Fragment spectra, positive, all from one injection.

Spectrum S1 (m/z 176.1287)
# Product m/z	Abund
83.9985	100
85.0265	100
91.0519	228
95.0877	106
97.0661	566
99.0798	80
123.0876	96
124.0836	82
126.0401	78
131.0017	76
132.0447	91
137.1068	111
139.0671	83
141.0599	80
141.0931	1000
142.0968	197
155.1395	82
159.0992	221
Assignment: The ion is C8H18NO3+. RT 159 s.

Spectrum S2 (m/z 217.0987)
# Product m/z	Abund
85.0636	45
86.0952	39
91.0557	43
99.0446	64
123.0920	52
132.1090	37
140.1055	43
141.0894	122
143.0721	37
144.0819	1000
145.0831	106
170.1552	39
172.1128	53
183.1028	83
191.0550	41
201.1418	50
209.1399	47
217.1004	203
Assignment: Tentative composition C12H13N2O2+. RT 160 s.
Peak assignments: 99.0446 C5H7O2+ (C7H6N2 lost); 144.0819 C10H10N+ (C2H3NO2 lost)

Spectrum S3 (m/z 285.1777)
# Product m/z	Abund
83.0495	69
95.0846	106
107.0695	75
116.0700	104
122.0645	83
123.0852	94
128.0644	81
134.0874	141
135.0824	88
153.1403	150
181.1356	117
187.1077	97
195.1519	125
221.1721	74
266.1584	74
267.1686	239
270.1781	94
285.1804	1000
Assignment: Small ions: 116.0700 C5H10NO2+, 107.0695 C4H11O3+. RT 161 s.

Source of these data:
Sample origin: Homo sapiens
Instrument: maXis
Extract: ethanol extraction
Material: stool
Recent antibiotic use: <1 month
Dataset: CMI - UVA Fecal Metabolomics 10.11.2018
